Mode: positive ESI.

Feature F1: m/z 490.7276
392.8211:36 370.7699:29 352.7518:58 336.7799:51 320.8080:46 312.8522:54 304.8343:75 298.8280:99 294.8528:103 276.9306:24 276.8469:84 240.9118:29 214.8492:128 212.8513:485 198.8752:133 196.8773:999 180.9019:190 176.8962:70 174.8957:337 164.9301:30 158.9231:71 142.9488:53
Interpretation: Likely inorganic or metal-containing ion. Eluted at 15 s.

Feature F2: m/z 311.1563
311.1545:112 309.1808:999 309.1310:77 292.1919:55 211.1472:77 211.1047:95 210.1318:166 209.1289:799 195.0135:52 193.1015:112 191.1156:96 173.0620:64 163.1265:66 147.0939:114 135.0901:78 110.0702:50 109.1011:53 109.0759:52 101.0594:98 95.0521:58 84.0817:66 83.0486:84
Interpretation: Small ions: 109.1011 C8H13+, 109.0759 C6H9N2+, 101.0594 C5H9O2+. Eluted at 166 s.

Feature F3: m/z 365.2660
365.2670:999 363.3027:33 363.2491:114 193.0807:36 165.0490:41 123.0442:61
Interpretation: Best ion formula, uncertain: C20H38NaO4+. Eluted at 333 s.

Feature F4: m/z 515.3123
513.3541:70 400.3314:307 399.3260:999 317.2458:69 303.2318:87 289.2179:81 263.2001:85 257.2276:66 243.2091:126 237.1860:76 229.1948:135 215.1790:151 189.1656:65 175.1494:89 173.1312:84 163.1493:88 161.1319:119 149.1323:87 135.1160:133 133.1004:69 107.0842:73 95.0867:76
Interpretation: Small ions: 161.1319 C12H17+, 149.1323 C11H17+, 135.1160 C10H15+, 133.1004 C10H13+. Eluted at 359 s.

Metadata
Organism: Ceratotherium simum simum
Mass spectrometer: maXis
Study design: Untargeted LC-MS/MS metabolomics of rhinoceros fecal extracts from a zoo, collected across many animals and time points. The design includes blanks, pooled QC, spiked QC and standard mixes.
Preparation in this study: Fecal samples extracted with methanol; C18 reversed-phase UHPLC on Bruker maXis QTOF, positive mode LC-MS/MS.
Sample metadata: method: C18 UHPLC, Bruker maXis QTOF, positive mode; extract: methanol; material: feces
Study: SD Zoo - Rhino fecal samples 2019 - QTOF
Tags: rhino, transition, fecal metabolome
